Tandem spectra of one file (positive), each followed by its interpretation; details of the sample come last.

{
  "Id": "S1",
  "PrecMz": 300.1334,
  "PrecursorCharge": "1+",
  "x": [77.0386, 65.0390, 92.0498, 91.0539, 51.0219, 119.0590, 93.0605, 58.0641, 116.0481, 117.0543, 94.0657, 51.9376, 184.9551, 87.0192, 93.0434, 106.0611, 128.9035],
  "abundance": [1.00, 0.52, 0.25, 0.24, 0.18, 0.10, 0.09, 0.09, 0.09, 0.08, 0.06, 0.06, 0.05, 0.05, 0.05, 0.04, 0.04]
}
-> C16H18N3O3+; most likely C16H17N3O3 as [M+H]+. No structure assigned. Confidence 0.75. Retention time: 53 s.
Peak formulas, by exact mass: 51.0219 C4H3+ | 58.0641 C3H8N+ | 65.0390 C5H5+ | 77.0386 C6H5+ | 87.0192 C2H3N2O2+ | 91.0539 C7H7+ | 92.0498 C6H6N+ | 93.0434 C5H5N2+ | 94.0657 C6H8N+ | 116.0481 C8H6N+ | 117.0543 C5H9O3+ | 119.0590 C7H7N2+

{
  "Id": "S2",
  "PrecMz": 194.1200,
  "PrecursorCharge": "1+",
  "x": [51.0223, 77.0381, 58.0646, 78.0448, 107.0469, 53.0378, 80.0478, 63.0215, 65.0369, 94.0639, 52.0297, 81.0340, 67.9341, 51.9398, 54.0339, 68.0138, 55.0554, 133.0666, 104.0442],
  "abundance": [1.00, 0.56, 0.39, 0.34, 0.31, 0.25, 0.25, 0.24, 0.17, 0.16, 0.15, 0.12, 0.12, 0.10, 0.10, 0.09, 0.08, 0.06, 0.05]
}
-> Ranked ion formulas (unconfirmed): C8H20NO2S+ (score 0.58, explains 81%). The first would be C8H19NO2S as [M+H]+. Under C8H20NO2S+: fragments: 133.0666 C6H13OS+, 94.0639 C6H8N+, 81.0340 C5H5O+, 80.0478 C5H6N+, 77.0381 C6H5+, 65.0369 C5H5+, 63.0215 C5H3+, 58.0646 C3H8N+, 55.0554 C4H7+, 54.0339 C3H4N+, 53.0378 C4H5+, 51.0223 C4H3+. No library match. Retention time: 32 s.

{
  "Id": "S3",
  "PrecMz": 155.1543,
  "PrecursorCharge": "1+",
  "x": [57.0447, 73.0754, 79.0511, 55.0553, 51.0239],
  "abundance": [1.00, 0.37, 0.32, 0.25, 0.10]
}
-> C9H19N2+; most likely C9H18N2 as [M+H]+. No structure assigned. Confidence 0.82. Retention time: 57 s.
Structure candidates for C9H18N2 [M+H]+, most likely first: 0.14 3-ethyl-1,4,4-trimethyl-5-methylideneimidazolidine, C=C1N(C)CN(CC)C1(C)C | 0.04 N-ethyl-N-[(E)-2-methylidenebutylideneamino]ethanamine, C=C(C=NN(CC)CC)CC | 0.03 N,N'-bis(2-methylpropyl)methanediimine, CC(C)CN=C=NCC(C)C | 0.79 not listed
Peak formulas, by exact mass: 51.0239 C4H3+ | 55.0553 C4H7+ | 57.0447 C2H5N2+ loss of C7H14 | 73.0754 C3H9N2+ loss of C6H10

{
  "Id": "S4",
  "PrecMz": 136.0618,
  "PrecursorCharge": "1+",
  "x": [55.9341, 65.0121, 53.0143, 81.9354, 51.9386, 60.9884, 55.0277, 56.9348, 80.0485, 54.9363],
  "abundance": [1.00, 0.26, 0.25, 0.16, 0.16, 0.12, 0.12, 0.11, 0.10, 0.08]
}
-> Best ion formula, uncertain: C5H6N5+. May be an in-source fragment. Some main peaks are unassigned, so the spectrum may be mixed. Retention time: 30 s.

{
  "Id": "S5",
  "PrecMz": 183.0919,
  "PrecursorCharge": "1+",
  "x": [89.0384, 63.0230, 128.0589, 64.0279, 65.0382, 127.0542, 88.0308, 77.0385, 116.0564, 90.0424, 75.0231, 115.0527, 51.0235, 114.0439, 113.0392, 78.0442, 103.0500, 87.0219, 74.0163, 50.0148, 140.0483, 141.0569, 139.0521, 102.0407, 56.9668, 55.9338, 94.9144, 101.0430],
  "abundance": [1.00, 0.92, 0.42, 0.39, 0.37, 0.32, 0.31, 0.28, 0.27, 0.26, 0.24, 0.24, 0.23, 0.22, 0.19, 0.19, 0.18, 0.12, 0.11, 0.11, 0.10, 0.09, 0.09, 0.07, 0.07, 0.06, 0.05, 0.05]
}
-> [M+H]+ of C12H10N2; best candidate, uncertain: Harman, Cc1nccc2c1[nH]c1ccccc12. Confidence 0.52. Retention time: 67 s.
Structure candidates for C12H10N2 [M+H]+, most likely first: 0.52 Harman, Cc1nccc2c1[nH]c1ccccc12 | 0.03 Marinoquinoline A, Cc1nc2ccccc2c2cc[nH]c12 | 0.45 not listed
Peak formulas, by exact mass: 51.0235 C4H3+ | 63.0230 C5H3+ | 65.0382 C5H5+ | 77.0385 C6H5+ | 89.0384 C7H5+ loss of C5H6N2 | 113.0392 C9H5+ loss of C3H6N2 | 115.0527 C9H7+ loss of C3H4N2 | 127.0542 C10H7+ loss of C2H4N2 | 140.0483 C10H6N+ loss of C2H5N

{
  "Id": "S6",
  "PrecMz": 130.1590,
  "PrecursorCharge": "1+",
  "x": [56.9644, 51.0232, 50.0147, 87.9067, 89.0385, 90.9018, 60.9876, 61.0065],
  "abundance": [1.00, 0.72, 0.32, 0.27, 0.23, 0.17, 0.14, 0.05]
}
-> Best ion formula, uncertain: C8H20N+. This scan alone may not settle the call. Some main peaks are unassigned, so the spectrum may be mixed. Retention time: 21 s.

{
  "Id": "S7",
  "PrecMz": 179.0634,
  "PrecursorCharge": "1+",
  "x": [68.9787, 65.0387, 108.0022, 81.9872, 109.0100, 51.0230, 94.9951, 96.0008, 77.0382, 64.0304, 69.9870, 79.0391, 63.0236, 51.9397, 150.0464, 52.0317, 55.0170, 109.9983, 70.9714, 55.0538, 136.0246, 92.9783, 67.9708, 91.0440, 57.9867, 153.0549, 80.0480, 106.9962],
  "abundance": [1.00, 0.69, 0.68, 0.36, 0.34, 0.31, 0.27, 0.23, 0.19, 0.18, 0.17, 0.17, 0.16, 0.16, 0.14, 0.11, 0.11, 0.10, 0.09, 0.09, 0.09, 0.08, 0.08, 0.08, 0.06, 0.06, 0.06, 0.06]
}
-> [M+H]+ of C9H10N2S; best candidate, uncertain: N,N-dimethyl-1,3-benzothiazol-2-amine, CN(C)c1nc2ccccc2s1. Confidence 0.61. Retention time: 74 s.
Structure candidates for C9H10N2S [M+H]+, most likely first: 0.61 N,N-dimethyl-1,3-benzothiazol-2-amine, CN(C)c1nc2ccccc2s1 | 0.39 not listed
Peak formulas, by exact mass: 51.0230 C4H3+ | 55.0538 C4H7+ | 63.0236 C5H3+ | 65.0387 C5H5+ | 68.9787 C3HS+ | 77.0382 C6H5+ | 80.0480 C5H6N+ loss of C4H5NS | 94.9951 C5H3S+ loss of C4H8N2 | 109.0100 C6H5S+ loss of C3H6N2

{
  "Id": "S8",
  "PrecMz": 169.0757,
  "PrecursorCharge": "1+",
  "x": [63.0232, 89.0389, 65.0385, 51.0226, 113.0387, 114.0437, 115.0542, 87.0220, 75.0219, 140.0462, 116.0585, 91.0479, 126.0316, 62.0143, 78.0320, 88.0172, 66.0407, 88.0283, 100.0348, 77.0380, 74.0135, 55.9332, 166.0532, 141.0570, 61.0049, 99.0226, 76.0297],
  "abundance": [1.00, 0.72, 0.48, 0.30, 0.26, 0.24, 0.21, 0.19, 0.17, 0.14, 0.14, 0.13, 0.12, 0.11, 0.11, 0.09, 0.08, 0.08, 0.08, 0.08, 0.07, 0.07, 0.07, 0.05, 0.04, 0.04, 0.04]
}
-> [M+H]+ of C11H8N2; best candidate, uncertain: Norharman, c1ccc2c(c1)[nH]c1cnccc12. Confidence 0.52. Retention time: 62 s.
Structure candidates for C11H8N2 [M+H]+, most likely first: 0.52 Norharman, c1ccc2c(c1)[nH]c1cnccc12 | 0.04 C1=Cc2c[nH]c3cccc(c23)C=N1 | 0.44 not listed
Peak formulas, by exact mass: 51.0226 C4H3+ | 63.0232 C5H3+ | 65.0385 C5H5+ | 77.0380 C6H5+ loss of C5H4N2 | 78.0320 C5H4N+ loss of C6H5N | 89.0389 C7H5+ loss of C4H4N2 | 113.0387 C9H5+ loss of C2H4N2 | 115.0542 C9H7+ loss of C2H2N2

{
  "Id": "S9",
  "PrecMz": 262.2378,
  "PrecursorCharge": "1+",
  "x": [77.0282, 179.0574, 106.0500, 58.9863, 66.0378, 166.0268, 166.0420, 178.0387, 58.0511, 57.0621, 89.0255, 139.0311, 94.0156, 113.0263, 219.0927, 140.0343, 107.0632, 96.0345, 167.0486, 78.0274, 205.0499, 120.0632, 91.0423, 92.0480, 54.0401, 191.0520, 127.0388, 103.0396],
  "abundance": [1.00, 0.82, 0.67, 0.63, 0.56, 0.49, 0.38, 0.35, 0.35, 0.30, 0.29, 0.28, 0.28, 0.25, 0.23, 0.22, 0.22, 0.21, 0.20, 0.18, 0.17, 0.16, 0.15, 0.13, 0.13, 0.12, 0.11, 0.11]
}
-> Best ion formula, uncertain: C14H32NO3+. This scan alone may not settle the call. Some main peaks are unassigned, so the spectrum may be mixed. Retention time: 84 s.

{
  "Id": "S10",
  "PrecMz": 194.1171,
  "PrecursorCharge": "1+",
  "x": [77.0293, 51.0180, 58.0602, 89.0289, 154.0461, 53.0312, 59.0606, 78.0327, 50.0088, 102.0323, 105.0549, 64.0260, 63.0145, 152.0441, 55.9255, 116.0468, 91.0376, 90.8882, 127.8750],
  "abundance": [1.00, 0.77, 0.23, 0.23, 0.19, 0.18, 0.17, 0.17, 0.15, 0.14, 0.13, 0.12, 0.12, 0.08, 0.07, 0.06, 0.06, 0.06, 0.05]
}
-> Best ion formula, uncertain: C11H16NO2+. Some main peaks are unassigned, so the spectrum may be mixed. Retention time: 85 s.

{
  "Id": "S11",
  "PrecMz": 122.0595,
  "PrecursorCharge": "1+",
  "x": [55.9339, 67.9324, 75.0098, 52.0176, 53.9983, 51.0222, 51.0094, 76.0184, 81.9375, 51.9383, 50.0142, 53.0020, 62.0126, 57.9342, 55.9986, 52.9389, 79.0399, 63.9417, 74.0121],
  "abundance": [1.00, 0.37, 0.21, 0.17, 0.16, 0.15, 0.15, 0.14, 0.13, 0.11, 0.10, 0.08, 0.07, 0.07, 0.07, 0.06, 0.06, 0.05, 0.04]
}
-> C7H8NO+; most likely C7H7NO as [M+H]+. No structure assigned. Some main peaks are unassigned, so the spectrum may be mixed. Retention time: 30 s.

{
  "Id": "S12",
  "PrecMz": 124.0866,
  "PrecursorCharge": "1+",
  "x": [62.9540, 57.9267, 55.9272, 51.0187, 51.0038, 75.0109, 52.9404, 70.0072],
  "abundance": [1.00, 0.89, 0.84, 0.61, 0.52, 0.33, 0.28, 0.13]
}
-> Reads as inorganic or metal-containing ion. This scan alone may not settle the call. Confidence 0.78. Retention time: 86 s.

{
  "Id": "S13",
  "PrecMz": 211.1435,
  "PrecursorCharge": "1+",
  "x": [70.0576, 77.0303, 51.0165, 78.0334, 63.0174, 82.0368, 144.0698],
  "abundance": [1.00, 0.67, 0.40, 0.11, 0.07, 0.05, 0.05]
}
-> Best ion formula, uncertain: C11H19N2O2+. This scan alone may not settle the call. Some main peaks are unassigned, so the spectrum may be mixed. Retention time: 72 s.

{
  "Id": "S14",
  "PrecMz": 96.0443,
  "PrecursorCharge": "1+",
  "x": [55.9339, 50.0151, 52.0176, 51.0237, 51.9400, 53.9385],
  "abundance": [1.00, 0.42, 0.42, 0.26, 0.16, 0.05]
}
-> Best ion formula, uncertain: C5H6NO+. Some main peaks are unassigned, so the spectrum may be mixed. Retention time: 23 s.

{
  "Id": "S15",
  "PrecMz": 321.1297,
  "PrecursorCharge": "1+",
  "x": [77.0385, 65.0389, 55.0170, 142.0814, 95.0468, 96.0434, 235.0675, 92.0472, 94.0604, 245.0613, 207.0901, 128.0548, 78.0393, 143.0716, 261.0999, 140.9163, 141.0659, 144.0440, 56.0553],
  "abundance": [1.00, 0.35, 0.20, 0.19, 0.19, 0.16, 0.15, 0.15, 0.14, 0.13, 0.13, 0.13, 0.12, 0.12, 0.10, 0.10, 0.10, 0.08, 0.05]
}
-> Fragments with one fitting formula: 77.0385 C6H5+, 65.0389 C5H5+, 55.0170 C3H3O+. No formula scored well. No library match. Retention time: 76 s.

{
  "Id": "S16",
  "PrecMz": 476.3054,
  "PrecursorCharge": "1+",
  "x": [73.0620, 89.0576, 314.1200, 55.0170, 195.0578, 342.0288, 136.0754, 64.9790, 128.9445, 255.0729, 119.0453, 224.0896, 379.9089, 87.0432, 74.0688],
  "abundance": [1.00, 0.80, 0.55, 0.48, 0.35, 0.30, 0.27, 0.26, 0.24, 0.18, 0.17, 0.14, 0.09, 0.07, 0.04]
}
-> Best ion formula, uncertain: C20H46NO11+. This scan alone may not settle the call. Some main peaks are unassigned, so the spectrum may be mixed. Retention time: 64 s.

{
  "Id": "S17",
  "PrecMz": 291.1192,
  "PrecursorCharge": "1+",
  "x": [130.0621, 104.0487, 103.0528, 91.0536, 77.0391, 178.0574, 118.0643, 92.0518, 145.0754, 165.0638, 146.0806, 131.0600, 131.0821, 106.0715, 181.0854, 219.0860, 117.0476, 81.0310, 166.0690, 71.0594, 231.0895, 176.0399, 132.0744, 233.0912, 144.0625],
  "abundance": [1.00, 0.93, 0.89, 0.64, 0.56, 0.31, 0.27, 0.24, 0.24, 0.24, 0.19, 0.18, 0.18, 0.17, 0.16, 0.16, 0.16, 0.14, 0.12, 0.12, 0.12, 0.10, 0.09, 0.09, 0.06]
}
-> Fragments with one fitting formula: 146.0806 C6H12NO3+, 77.0391 C6H5+, 71.0594 C3H7N2+. Ranked ion formulas (unconfirmed): C12H15N6O3+ (score 0.15, explains 89%). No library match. Retention time: 76 s.

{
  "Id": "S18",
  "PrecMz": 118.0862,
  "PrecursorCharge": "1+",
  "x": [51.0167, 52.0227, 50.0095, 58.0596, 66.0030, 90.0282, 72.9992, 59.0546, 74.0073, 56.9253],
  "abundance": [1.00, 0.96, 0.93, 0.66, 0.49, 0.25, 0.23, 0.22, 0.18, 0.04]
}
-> The ion is C5H12NO2+. This scan alone may not settle the call. Some main peaks are unassigned, so the spectrum may be mixed. Retention time: 83 s.

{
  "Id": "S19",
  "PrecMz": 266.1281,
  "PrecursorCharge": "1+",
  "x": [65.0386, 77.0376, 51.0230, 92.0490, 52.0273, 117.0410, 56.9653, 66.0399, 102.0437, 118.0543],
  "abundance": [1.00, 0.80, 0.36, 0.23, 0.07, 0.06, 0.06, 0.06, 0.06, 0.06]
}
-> C16H16N3O+; most likely C16H15N3O as [M+H]+. No structure assigned. Confidence 0.73. Retention time: 71 s.
Peak formulas, by exact mass: 51.0230 C4H3+ | 65.0386 C5H5+ | 77.0376 C6H5+ | 92.0490 C6H6N+

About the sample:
Species: Antarctic bacteria
Mass spectrometer: Agilent QTOF
Study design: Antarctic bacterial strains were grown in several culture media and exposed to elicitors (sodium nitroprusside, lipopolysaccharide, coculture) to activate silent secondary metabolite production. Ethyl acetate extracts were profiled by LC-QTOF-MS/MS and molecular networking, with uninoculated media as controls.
Treatment: lipopolysaccharide (LPS)
Medium: ISP4
Data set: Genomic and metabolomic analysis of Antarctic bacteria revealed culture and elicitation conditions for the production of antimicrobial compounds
Keywords: Metabolome, Antarctic, Bacteria
